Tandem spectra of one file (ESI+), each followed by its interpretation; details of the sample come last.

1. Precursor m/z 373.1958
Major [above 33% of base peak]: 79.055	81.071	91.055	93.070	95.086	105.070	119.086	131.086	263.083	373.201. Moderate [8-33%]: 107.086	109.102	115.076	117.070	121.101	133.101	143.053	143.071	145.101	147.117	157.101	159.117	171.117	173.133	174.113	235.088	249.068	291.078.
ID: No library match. No formula scored well. Fragments with one fitting formula: 174.113 C8H16NO3+, 173.133 C13H17+, 171.117 C13H15+, 159.117 C12H15+, 157.101 C12H13+, 147.117 C11H15+, 145.101 C11H13+, 143.071 C7H11O3+, 133.101 C10H13+, 131.086 C10H11+, 121.101 C9H13+, 119.086 C9H11+, 117.070 C9H9+, 115.076 C6H11O2+, 109.102 C8H13+, 107.086 C8H11+, 105.070 C8H9+, 95.086 C7H11+, 93.070 C7H9+, 91.055 C7H7+, 81.071 C6H9+. Often a marker: 91.055 (benzyl or tropylium); isomers are possible. Eluted at 8.7 min.

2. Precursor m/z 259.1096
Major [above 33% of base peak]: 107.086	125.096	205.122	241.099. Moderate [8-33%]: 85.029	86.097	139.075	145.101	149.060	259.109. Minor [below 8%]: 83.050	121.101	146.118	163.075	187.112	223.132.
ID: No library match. Formula candidates: C13H20ClO3+, score 0.23; C14H20KO2+, score 0.08. Mass differences fit H2O to 241.099. Fragments with one fitting formula: 145.101 C11H13+, 125.096 C8H13O+, 121.101 C9H13+, 107.086 C8H11+, 85.029 C4H5O2+. Eluted at 9.3 min.

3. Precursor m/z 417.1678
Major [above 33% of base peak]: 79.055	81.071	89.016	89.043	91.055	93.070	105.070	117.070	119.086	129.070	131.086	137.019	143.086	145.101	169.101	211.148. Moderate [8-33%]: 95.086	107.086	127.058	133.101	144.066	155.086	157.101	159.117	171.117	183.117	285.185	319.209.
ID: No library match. No formula scored well. Fragments with one fitting formula: 171.117 C13H15+, 169.101 C13H13+, 159.117 C12H15+, 157.101 C12H13+, 155.086 C12H11+, 145.101 C11H13+, 144.066 C6H10NO3+, 143.086 C11H11+, 133.101 C10H13+, 131.086 C10H11+, 129.070 C10H9+, 119.086 C9H11+, 117.070 C9H9+, 107.086 C8H11+, 105.070 C8H9+, 95.086 C7H11+, 93.070 C7H9+, 91.055 C7H7+, 81.071 C6H9+. Often a marker: 91.055 (benzyl or tropylium); isomers are possible. Eluted at 8.5 min.

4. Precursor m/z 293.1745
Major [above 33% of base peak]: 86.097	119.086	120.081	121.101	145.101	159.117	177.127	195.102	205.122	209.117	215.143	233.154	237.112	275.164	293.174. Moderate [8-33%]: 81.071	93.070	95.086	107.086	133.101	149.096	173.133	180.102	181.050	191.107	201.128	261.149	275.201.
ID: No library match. No formula scored well. Mass differences fit H2O to 275.164, CH4O to 261.149, C4H8 to 237.112, C2H4O2 to 233.154. Fragments with one fitting formula: 173.133 C13H17+, 159.117 C12H15+, 149.096 C10H13O+, 145.101 C11H13+, 133.101 C10H13+, 121.101 C9H13+, 119.086 C9H11+, 107.086 C8H11+, 95.086 C7H11+, 93.070 C7H9+, 86.097 C5H12N+. Often a marker: 86.097 (leucine or isoleucine immonium); isomers are possible. Eluted at 9.2 min.

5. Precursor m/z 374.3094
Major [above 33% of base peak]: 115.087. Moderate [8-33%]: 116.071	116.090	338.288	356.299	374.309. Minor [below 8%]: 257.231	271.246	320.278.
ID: C20H41N2O4+; most likely C20H40N2O4 as [M+H]+. No structure assigned. The selected precursor is its M+1 isotope peak. Eluted at 8.8 min.

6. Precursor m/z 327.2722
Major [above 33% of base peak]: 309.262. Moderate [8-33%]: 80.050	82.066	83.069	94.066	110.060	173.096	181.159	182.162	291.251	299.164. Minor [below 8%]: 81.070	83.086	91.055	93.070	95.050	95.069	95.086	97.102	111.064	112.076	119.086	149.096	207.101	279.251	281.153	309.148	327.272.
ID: The ion is C19H36NO3+. The selected precursor is its M+1 isotope peak. Eluted at 8.8 min.

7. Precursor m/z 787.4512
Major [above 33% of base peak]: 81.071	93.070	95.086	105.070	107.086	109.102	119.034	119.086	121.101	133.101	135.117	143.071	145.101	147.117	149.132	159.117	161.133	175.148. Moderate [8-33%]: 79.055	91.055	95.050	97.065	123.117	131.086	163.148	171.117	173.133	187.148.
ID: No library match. No formula scored well. Fragments with one fitting formula: 173.133 C13H17+, 171.117 C13H15+, 163.148 C12H19+, 161.133 C12H17+, 159.117 C12H15+, 149.132 C11H17+, 147.117 C11H15+, 145.101 C11H13+, 143.071 C7H11O3+, 135.117 C10H15+, 133.101 C10H13+, 131.086 C10H11+, 123.117 C9H15+, 121.101 C9H13+, 119.086 C9H11+, 119.034 C4H7O4+, 109.102 C8H13+, 107.086 C8H11+, 105.070 C8H9+, 97.065 C6H9O+, 95.086 C7H11+, 95.050 C6H7O+, 93.070 C7H9+, 91.055 C7H7+. Often a marker: 91.055 (benzyl or tropylium); isomers are possible. Eluted at 8.3 min.

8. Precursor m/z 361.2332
Major [above 33% of base peak]: 75.045 [C3H7O2+]	86.097 [C5H12N+]	146.118 [C7H16NO2+]	171.113 [C8H15N2O2+]	188.128 [C9H18NO3+]. Moderate [8-33%]: 95.050 [C6H7O+]	100.113 [C6H14N+]	127.076 [C7H11O2+]	156.102 [C8H14NO2+]	209.165 [C12H21N2O+]	213.124 [C10H17N2O3+]	237.160	269.185 [C14H25N2O3+]	297.181 [C15H25N2O4+]. Minor [below 8%]: 81.071 [C6H9+]	93.070 [C7H9+]	102.055 [C4H8NO2+]	105.070 [C8H9+]	107.086 [C8H11+]	119.086 [C9H11+]	126.092 [C7H12NO+]	130.050 [C5H8NO3+]	131.086 [C10H11+]	133.101 [C10H13+]	157.101 [C12H13+]	216.123 [C10H18NO4+]	241.191 [C13H25N2O2+]	329.174.
ID: Ion formula probably C17H33N2O6+. Eluted at 8.0 min.

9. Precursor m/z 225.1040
Major [above 33% of base peak]: 133.101 [C10H13+]	174.104	189.127 [C13H17O+]. Moderate [8-33%]: 119.086 [C9H11+]	147.080 [C10H11O+]	147.117 [C11H15+]	149.096 [C10H13O+]	161.132 [C12H17+]	165.091	171.117 [C13H15+]	175.112 [C12H15O+]. Minor [below 8%]: 81.070 [C6H9+]	85.029	91.055 [C7H7+]	105.070 [C8H9+]	107.086	109.102 [C8H13+]	121.101 [C9H13+]	123.117 [C9H15+]	131.086 [C10H11+]	137.096 [C9H13O+]	151.112 [C10H15O+]	156.093	159.080	161.096	187.112	193.122	225.105 [C13H18ClO+ (precursor)].
ID: Ion formula probably C13H18ClO+. Eluted at 9.1 min.

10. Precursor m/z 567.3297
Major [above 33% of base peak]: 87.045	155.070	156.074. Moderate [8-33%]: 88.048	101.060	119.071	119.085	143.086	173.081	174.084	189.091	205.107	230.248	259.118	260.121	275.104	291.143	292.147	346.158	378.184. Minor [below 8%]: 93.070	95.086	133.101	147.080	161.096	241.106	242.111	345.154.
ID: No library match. No formula scored well. Fragments with one fitting formula: 173.081 C8H13O4+, 155.070 C8H11O3+, 143.086 C11H11+, 133.101 C10H13+, 119.085 C9H11+, 119.071 C5H11O3+, 101.060 C5H9O2+, 95.086 C7H11+, 93.070 C7H9+, 87.045 C4H7O2+. Eluted at 9.3 min.

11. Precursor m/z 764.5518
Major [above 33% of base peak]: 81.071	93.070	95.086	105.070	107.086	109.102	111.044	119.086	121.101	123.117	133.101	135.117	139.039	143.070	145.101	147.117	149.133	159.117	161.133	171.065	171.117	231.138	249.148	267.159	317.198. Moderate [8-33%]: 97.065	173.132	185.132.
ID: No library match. No formula scored well. Fragments with one fitting formula: 173.132 C13H17+, 171.117 C13H15+, 171.065 C8H11O4+, 161.133 C12H17+, 159.117 C12H15+, 149.133 C11H17+, 147.117 C11H15+, 145.101 C11H13+, 143.070 C7H11O3+, 139.039 C7H7O3+, 135.117 C10H15+, 133.101 C10H13+, 123.117 C9H15+, 121.101 C9H13+, 119.086 C9H11+, 111.044 C6H7O2+, 109.102 C8H13+, 107.086 C8H11+, 105.070 C8H9+, 97.065 C6H9O+, 95.086 C7H11+, 93.070 C7H9+. Eluted at 9.2 min.

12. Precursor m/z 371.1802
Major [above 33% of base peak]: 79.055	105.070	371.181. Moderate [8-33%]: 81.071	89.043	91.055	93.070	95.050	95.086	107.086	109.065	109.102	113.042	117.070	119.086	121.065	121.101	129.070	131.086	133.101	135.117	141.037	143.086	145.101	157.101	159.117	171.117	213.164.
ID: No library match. No formula scored well. Fragments with one fitting formula: 171.117 C13H15+, 159.117 C12H15+, 157.101 C12H13+, 145.101 C11H13+, 143.086 C11H11+, 135.117 C10H15+, 133.101 C10H13+, 131.086 C10H11+, 129.070 C10H9+, 121.101 C9H13+, 121.065 C8H9O+, 119.086 C9H11+, 117.070 C9H9+, 109.102 C8H13+, 109.065 C7H9O+, 107.086 C8H11+, 105.070 C8H9+, 95.086 C7H11+, 95.050 C6H7O+, 93.070 C7H9+, 91.055 C7H7+, 81.071 C6H9+. Often a marker: 91.055 (benzyl or tropylium); isomers are possible. Eluted at 8.5 min.

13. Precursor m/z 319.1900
Major [above 33% of base peak]: 79.055 [C6H7+]	81.070 [C6H9+]	91.055 [C7H7+]	93.070 [C7H9+]	95.086 [C7H11+]	105.070 [C8H9+]	107.050 [C7H7O+]	109.065 [C7H9O+]	119.086 [C9H11+]	121.065 [C8H9O+]	121.101 [C9H13+]	131.086 [C10H11+]	133.101 [C10H13+]	145.101 [C11H13+]	149.096 [C10H13O+]	196.105	238.115	270.142	287.165 [C18H23O3+]	319.190 [C19H27O4+ (precursor)]. Moderate [8-33%]: 107.086 [C8H11+]	117.070 [C9H9+]	135.081 [C9H11O+]	157.101 [C12H13+]	159.080 [C11H11O+]	171.117 [C13H15+]	173.096 [C12H13O+]	269.156.
ID: The ion is C19H27O4+. Eluted at 9.0 min.

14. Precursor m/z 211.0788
Major [above 33% of base peak]: 95.050 [C6H7O+]	179.107 [C11H15O2+]. Moderate [8-33%]: 125.042 [C7H9S+]	137.096 [C9H13O+]	151.112 [C10H15O+]	211.079 [C11H15O2S+ (precursor)]. Minor [below 8%]: 81.070	95.086 [C7H11+]	105.070	107.086 [C8H11+]	109.102	119.086	123.117 [C9H15+]	127.021 [C6H7OS+]	133.101 [C10H13+]	135.081	141.073	153.037 [C8H9OS+]	169.068 [C9H13OS+].
ID: Ion formula probably C11H15O2S+. Eluted at 8.3 min.

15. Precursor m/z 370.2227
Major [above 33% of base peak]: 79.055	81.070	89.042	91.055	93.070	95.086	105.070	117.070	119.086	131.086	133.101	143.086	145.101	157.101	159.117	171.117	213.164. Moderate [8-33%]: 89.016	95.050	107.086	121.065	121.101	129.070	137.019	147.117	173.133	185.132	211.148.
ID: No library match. No formula scored well. Fragments with one fitting formula: 173.133 C13H17+, 159.117 C12H15+, 157.101 C12H13+, 147.117 C11H15+, 145.101 C11H13+, 143.086 C11H11+, 133.101 C10H13+, 131.086 C10H11+, 129.070 C10H9+, 121.101 C9H13+, 121.065 C8H9O+, 119.086 C9H11+, 117.070 C9H9+, 107.086 C8H11+, 105.070 C8H9+, 95.086 C7H11+, 95.050 C6H7O+, 93.070 C7H9+, 91.055 C7H7+, 81.070 C6H9+, 79.055 C6H7+. Often a marker: 91.055 (benzyl or tropylium); isomers are possible. Eluted at 8.0 min.

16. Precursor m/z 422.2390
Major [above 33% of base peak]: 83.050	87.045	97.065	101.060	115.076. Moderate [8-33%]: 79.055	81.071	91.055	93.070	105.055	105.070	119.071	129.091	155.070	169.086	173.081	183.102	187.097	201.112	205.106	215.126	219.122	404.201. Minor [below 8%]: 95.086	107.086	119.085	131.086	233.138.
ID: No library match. Formula candidates: C19H36NO9+, score 0.66; C20H40NO4S2+, score 0.22. If right, neutral C19H32O9, [M+NH4]+. Under C19H36NO9+: fragment formulas: 233.138 C11H21O5+, 201.112 C10H17O4+, 187.097 C9H15O4+, 183.102 C10H15O3+, 173.081 C8H13O4+, 169.086 C9H13O3+, 155.070 C8H11O3+, 131.086 C10H11+, 129.091 C7H13O2+, 119.085 C9H11+, 119.071 C5H11O3+, 115.076 C6H11O2+, 107.086 C8H11+, 105.070 C8H9+, 105.055 C4H9O3+, 101.060 C5H9O2+, 97.065 C6H9O+, 95.086 C7H11+, 93.070 C7H9+, 91.055 C7H7+, 87.045 C4H7O2+, 83.050 C5H7O+, 81.071 C6H9+, 79.055 C6H7+. Eluted at 8.9 min.

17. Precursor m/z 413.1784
Major [above 33% of base peak]: 413.178 [C18H30NaO9+ (precursor)]. Moderate [8-33%]: 89.043	209.079 [C9H14NaO4+]	213.073 [C8H14NaO5+]	223.094 [C10H16NaO4+]	227.089 [C9H16NaO5+]	295.115 [C13H20NaO6+]	309.130 [C14H22NaO6+]	310.274	313.125 [C13H22NaO7+]. Minor [below 8%]: 79.055 [C6H7+]	81.071 [C6H9+]	91.055 [C7H7+]	93.070 [C7H9+]	95.086 [C7H11+]	105.070 [C8H9+]	107.086 [C8H11+]	117.070 [C9H9+]	119.086 [C9H11+]	129.070 [C10H9+]	131.086 [C10H11+]	133.101 [C10H13+]	143.086 [C11H11+]	145.101 [C11H13+]	157.101 [C12H13+]	195.063 [C8H12NaO4+]	211.148 [C16H19+]	299.109.
ID: C18H30NaO9+; most likely C18H30O9 as [M+Na]+. No structure assigned. Eluted at 8.2 min.

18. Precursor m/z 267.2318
Major [above 33% of base peak]: 81.071 [C6H9+]	83.086 [C6H11+]	95.086 [C7H11+]	97.102 [C7H13+]	109.102 [C8H13+]	119.086 [C9H11+]	121.101 [C9H13+]	123.117 [C9H15+]	133.101 [C10H13+]	135.117 [C10H15+]	147.117	161.133	217.195 [C16H25+]	235.206 [C16H27O+]. Moderate [8-33%]: 79.055 [C6H7+]	91.055 [C7H7+]	93.070 [C7H9+]	105.070 [C8H9+]	107.086 [C8H11+]	111.117 [C8H15+]	123.044	137.060	137.133 [C10H17+]	139.112 [C9H15O+]	175.148	207.138	235.133	249.149.
ID: The ion is C17H31O2+. Eluted at 9.2 min.

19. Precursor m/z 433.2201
Major [above 33% of base peak]: 433.220 [C22H34NaO7+ (precursor)]. Moderate [8-33%]: 115.087	147.059. Minor [below 8%]: 79.055 [C6H7+]	81.071 [C6H9+]	86.061	91.055 [C7H7+]	93.070 [C7H9+]	95.050 [C6H7O+]	95.086 [C7H11+]	105.070 [C8H9+]	107.086 [C8H11+]	109.065 [C7H9O+]	109.102 [C8H13+]	117.070 [C9H9+]	118.032	119.086 [C9H11+]	121.065 [C8H9O+]	121.101 [C9H13+]	123.081 [C8H11O+]	131.086 [C10H11+]	133.101 [C10H13+]	145.101 [C11H13+]	149.096 [C10H13O+]	157.101 [C12H13+]	237.002	275.018	312.167.
ID: C22H34NaO7+; most likely C22H34O7 as [M+Na]+. No structure assigned. This ion alone may not settle the call. Eluted at 8.8 min.

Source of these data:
Study organism: Lingulodinium
Mass spectrometer: Q Exactive
Study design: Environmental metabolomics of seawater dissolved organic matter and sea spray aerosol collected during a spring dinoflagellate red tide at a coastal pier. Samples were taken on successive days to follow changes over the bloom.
Method: positive mode
Material: seawater dissolved organic matter (PPL extracted)
Setting: coastal pier, red tide bloom
Project: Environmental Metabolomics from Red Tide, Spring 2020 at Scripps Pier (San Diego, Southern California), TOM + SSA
Keywords: DOM, TOM, Environmental Metabolomics, Sea Spray Aerosols, Red Tide, Dinoflagelate
Accession: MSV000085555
